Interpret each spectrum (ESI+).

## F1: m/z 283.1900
71.0495; 29 <C4H7O+> | 81.0701; 36 <C6H9+> | 85.0649; 23 <C5H9O+ loss of C11H18O3> | 89.0597; 23 | 93.0699; 39 <C7H9+ loss of C9H18O4> | 95.0491; 28 <C6H7O+ loss of C10H20O3> | 95.0855; 41 <C7H11+ loss of C9H16O4> | 97.0649; 24 <C6H9O+ loss of C10H18O3> | 99.0441; 75 <C5H7O2+ loss of C11H20O2> | 107.0492; 100 <C7H7O+ loss of C9H20O3> | 107.0857; 32 <C8H11+ loss of C8H16O4> | 109.0649; 33 <C7H9O+ loss of C9H18O3> | 109.1012; 30 <C8H13+ loss of C8H14O4> | 121.1010; 25 <C9H13+ loss of C7H14O4> | 123.0805; 42 <C8H11O+ loss of C8H16O3> | 125.0962; 24 <C8H13O+ loss of C8H14O3> | 135.0803; 22 <C9H11O+ loss of C7H16O3> | 137.0963; 23 <C9H13O+ loss of C7H14O3> | 141.0910; 29 <C8H13O2+ loss of C8H14O2> | 145.1011; 22 <C11H13+ loss of C5H14O4> | 149.0964; 25 <C10H13O+ loss of C6H14O3> | 163.1117; 24 <C11H15O+ loss of C5H12O3> | 165.0911; 24 <C10H13O2+ loss of C6H14O2> | 183.1016; 44 <C10H15O3+ loss of C6H12O> | 205.1227; 27 <C13H17O2+ loss of C3H10O2> | 247.1326; 35 | 265.1431; 51 | 265.1792; 24 <C16H25O3+ loss of H2O>
Which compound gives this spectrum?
Ion C16H27O4+, likely [M+H]+ of C16H26O4; structure open. Confidence 0.80. It comes off at 161 s.

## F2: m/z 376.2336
59.0496; 72 <C3H7O+> | 71.0495; 41 <C4H7O+> | 81.0700; 13 <C6H9+> | 85.0650; 8 <C5H9O+> | 93.0699; 12 <C7H9+> | 95.0493; 9 <C6H7O+> | 95.0855; 18 <C7H11+> | 97.0648; 8 <C6H9O+> | 99.0441; 100 <C5H7O2+> | 101.0597; 15 <C5H9O2+> | 107.0856; 16 <C8H11+> | 109.0648; 10 <C7H9O+> | 109.1012; 12 <C8H13+> | 119.0856; 8 <C9H11+> | 121.1012; 10 <C9H13+> | 123.0804; 13 <C8H11O+> | 125.0961; 25 <C8H13O+> | 127.1118; 15 <C8H15O+> | 133.1012; 10 <C10H13+> | 135.0804; 9 <C9H11O+> | 137.0962; 7 <C9H13O+> | 141.0910; 8 <C8H13O2+> | 149.0961; 11 <C10H13O+> | 153.0911; 16 <C9H13O2+> | 155.1066; 12 <C9H15O2+> | 171.1016; 8 <C9H15O3+> | 183.1018; 7 <C10H15O3+ loss of C8H19NO4> | 209.1171; 7
Which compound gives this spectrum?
Ion C18H34NO7+, likely [M+NH4]+ of C18H30O7; structure open. Confidence 0.87. It comes off at 178 s.

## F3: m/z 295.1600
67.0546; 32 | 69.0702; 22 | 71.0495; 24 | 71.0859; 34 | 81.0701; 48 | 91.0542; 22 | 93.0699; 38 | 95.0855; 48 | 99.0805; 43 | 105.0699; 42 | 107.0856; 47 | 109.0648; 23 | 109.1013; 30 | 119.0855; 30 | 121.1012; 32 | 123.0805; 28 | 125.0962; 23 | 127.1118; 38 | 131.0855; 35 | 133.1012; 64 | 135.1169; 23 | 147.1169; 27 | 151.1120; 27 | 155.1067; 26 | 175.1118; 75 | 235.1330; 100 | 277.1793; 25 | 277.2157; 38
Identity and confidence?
Fragments with one fitting formula: 95.0855 C7H11+, 93.0699 C7H9+, 91.0542 C7H7+, 81.0701 C6H9+, 71.0859 C5H11+, 71.0495 C4H7O+, 69.0702 C5H9+, 67.0546 C5H7+. Commonly read as 91.0542 (benzyl or tropylium), though other structures fit. It comes off at 184 s.

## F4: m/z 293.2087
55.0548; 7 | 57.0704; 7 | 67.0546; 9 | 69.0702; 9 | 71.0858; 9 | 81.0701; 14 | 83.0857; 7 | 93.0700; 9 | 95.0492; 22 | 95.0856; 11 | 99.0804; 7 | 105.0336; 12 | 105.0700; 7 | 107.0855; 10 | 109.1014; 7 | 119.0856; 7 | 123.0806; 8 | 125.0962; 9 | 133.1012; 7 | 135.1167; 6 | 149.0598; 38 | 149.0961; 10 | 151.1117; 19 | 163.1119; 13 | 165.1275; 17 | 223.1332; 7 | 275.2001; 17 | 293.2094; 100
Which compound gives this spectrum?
Fragments with one fitting formula: 125.0962 C8H13O+, 109.1014 C8H13+, 95.0856 C7H11+, 93.0700 C7H9+, 83.0857 C6H11+, 81.0701 C6H9+, 71.0858 C5H11+, 69.0702 C5H9+, 67.0546 C5H7+, 57.0704 C4H9+, 55.0548 C4H7+. Candidate ion formulas, none certain: C13H29N2O5+ (score 0.45, explains 94%); C16H30NaO3+ (score 0.14, explains 89%). It comes off at 234 s.

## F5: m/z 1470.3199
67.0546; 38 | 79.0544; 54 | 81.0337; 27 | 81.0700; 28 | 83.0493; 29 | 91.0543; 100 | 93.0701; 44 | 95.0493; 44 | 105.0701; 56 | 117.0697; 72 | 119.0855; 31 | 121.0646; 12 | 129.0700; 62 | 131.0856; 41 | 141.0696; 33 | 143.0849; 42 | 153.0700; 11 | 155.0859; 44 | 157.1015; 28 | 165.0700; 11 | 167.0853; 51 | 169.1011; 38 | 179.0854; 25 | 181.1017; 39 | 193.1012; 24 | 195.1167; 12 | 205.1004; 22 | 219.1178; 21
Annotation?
Fragments with one fitting formula: 169.1011 C13H13+, 157.1015 C12H13+, 155.0859 C12H11+, 143.0849 C11H11+, 141.0696 C11H9+, 131.0856 C10H11+, 129.0700 C10H9+, 119.0855 C9H11+, 117.0697 C9H9+, 105.0701 C8H9+, 95.0493 C6H7O+, 93.0701 C7H9+, 91.0543 C7H7+, 83.0493 C5H7O+, 81.0700 C6H9+, 81.0337 C5H5O+, 79.0544 C6H7+, 67.0546 C5H7+. Commonly read as 91.0543 (benzyl or tropylium), though other structures fit. It comes off at 294 s.

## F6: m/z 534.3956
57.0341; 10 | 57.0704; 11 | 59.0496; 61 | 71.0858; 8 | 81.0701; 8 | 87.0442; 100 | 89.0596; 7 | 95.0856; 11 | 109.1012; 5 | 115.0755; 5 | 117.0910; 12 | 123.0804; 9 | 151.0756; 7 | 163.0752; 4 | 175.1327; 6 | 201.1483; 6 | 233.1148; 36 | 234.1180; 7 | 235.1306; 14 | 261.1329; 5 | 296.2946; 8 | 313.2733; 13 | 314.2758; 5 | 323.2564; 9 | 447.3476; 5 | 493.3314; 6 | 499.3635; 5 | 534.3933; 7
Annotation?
Fragments with one fitting formula: 95.0856 C7H11+, 89.0596 C4H9O2+, 87.0442 C4H7O2+, 81.0701 C6H9+, 71.0858 C5H11+, 59.0496 C3H7O+, 57.0704 C4H9+, 57.0341 C3H5O+. It comes off at 304 s.

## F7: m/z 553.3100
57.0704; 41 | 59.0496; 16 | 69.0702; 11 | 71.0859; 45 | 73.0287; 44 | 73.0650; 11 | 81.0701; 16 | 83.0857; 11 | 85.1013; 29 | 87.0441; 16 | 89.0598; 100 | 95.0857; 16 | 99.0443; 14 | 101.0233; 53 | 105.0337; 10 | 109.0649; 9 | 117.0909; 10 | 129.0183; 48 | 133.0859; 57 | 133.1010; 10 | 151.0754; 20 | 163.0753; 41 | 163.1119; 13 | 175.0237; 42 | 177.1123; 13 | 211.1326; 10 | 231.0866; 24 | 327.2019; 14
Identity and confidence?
Fragments with one fitting formula: 163.1119 C11H15O+, 133.1010 C10H13+, 109.0649 C7H9O+, 101.0233 C4H5O3+, 99.0443 C5H7O2+, 95.0857 C7H11+, 89.0598 C4H9O2+, 87.0441 C4H7O2+, 85.1013 C6H13+, 83.0857 C6H11+, 81.0701 C6H9+, 73.0650 C4H9O+, 73.0287 C3H5O2+, 71.0859 C5H11+, 69.0702 C5H9+, 59.0496 C3H7O+, 57.0704 C4H9+. Commonly read as 89.0598 (polyethylene glycol unit), though other structures fit. Candidate ion formulas, none certain: C28H45N2O9+ (score 0.10, explains 100%). It comes off at 310 s.

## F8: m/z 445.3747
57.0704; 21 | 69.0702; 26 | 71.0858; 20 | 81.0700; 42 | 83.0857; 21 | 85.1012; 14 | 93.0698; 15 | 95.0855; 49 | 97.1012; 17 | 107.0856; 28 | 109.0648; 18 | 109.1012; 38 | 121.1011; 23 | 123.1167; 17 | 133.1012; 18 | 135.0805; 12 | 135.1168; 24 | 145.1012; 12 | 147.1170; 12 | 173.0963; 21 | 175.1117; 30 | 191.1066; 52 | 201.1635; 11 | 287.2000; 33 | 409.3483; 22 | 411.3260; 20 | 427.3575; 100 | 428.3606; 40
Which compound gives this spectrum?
Fragments with one fitting formula: 147.1170 C11H15+, 145.1012 C11H13+, 135.1168 C10H15+, 133.1012 C10H13+, 123.1167 C9H15+, 121.1011 C9H13+, 109.1012 C8H13+, 107.0856 C8H11+, 97.1012 C7H13+, 95.0855 C7H11+, 93.0698 C7H9+, 85.1012 C6H13+, 83.0857 C6H11+, 81.0700 C6H9+, 71.0858 C5H11+, 69.0702 C5H9+, 57.0704 C4H9+. It comes off at 315 s.

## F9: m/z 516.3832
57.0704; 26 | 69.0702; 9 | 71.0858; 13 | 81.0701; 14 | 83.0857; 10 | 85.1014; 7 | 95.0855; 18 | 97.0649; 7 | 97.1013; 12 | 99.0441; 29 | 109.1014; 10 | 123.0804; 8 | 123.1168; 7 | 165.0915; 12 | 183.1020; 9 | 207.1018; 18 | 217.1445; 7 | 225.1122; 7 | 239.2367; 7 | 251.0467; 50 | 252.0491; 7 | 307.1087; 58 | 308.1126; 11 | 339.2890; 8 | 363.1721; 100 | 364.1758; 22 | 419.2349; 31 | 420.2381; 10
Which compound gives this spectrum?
Fragments with one fitting formula: 123.1168 C9H15+, 109.1014 C8H13+, 97.1013 C7H13+, 97.0649 C6H9O+, 95.0855 C7H11+, 85.1014 C6H13+, 83.0857 C6H11+, 81.0701 C6H9+, 71.0858 C5H11+, 69.0702 C5H9+, 57.0704 C4H9+. It comes off at 325 s.

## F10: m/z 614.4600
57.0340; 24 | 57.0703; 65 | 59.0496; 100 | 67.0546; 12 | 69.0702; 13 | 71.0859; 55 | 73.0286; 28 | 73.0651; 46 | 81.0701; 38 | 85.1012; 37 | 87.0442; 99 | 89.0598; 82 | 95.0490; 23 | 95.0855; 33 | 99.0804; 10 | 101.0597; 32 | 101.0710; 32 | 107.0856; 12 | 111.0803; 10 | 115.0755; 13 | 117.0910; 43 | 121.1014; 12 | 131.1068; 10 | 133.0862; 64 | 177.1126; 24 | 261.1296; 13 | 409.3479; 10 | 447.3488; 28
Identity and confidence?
Fragments with one fitting formula: 133.0862 C6H13O3+, 131.1068 C7H15O2+, 121.1014 C9H13+, 115.0755 C6H11O2+, 107.0856 C8H11+, 101.0710 C4H9N2O+, 95.0855 C7H11+, 89.0598 C4H9O2+, 87.0442 C4H7O2+, 85.1012 C6H13+, 81.0701 C6H9+, 73.0651 C4H9O+, 73.0286 C3H5O2+, 71.0859 C5H11+, 69.0702 C5H9+, 67.0546 C5H7+, 59.0496 C3H7O+, 57.0703 C4H9+, 57.0340 C3H5O+. Commonly read as 133.0862 (polyethylene glycol unit), 89.0598 (polyethylene glycol unit), though other structures fit. Candidate ion formulas, none certain: C34H64NO8+ (score 0.18, explains 91%). It comes off at 333 s.

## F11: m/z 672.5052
55.0547; 10 <C4H7+> | 57.0704; 28 <C4H9+> | 59.0496; 28 <C3H7O+> | 67.0545; 40 <C5H7+> | 71.0858; 33 <C5H11+> | 81.0700; 28 <C6H9+> | 83.0857; 24 <C6H11+> | 85.1013; 17 <C6H13+> | 87.0442; 46 <C4H7O2+> | 89.0597; 21 | 93.0698; 9 <C7H9+> | 95.0856; 36 <C7H11+> | 97.1013; 61 <C7H13+> | 101.0596; 24 <C5H9O2+> | 107.0852; 9 <C8H11+> | 109.1012; 78 <C8H13+> | 125.0960; 47 <C8H13O+> | 171.1007; 9 <C9H15O3+> | 173.1169; 9 <C9H17O3+> | 189.1127; 59 <C9H17O4+> | 227.1279; 100 <C12H19O4+> | 228.1315; 10 | 381.2279; 28 | 399.2381; 54 <C21H35O7+> | 400.2421; 8 | 467.3731; 22 <C28H51O5+> | 483.3698; 24 <C28H51O6+ loss of C9H19NO3> | 637.4663; 17 <C37H65O8+ loss of H2O + NH3>
Identity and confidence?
Best ion formula, uncertain: C37H70NO9+. It comes off at 344 s.

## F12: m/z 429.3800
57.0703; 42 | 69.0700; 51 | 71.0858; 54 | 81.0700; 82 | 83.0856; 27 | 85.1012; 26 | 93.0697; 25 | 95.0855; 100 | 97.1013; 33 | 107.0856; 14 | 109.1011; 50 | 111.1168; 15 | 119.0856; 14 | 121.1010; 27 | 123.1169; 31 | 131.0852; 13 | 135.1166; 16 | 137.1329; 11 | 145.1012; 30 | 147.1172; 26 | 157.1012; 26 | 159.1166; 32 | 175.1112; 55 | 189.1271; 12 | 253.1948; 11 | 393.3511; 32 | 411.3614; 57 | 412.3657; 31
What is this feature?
Fragments with one fitting formula: 159.1166 C12H15+, 157.1012 C12H13+, 147.1172 C11H15+, 145.1012 C11H13+, 137.1329 C10H17+, 135.1166 C10H15+, 131.0852 C10H11+, 123.1169 C9H15+, 121.1010 C9H13+, 119.0856 C9H11+, 111.1168 C8H15+, 109.1011 C8H13+, 107.0856 C8H11+, 97.1013 C7H13+, 95.0855 C7H11+, 93.0697 C7H9+, 85.1012 C6H13+, 83.0856 C6H11+, 81.0700 C6H9+, 71.0858 C5H11+, 69.0700 C5H9+, 57.0703 C4H9+. It comes off at 351 s.

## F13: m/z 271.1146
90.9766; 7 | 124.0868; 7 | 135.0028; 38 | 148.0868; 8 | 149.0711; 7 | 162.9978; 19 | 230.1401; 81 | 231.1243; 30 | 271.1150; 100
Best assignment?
Fragments with one fitting formula: 148.0868 C8H10N3+, 124.0868 C6H10N3+. It comes off at 451 s.

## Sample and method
Source: Homo sapiens
Mass spectrometer: Q Exactive
Method: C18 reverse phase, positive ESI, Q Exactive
Material: arm skin swab
Time: day 6
Extract: ethanol-water (9:1)
Repository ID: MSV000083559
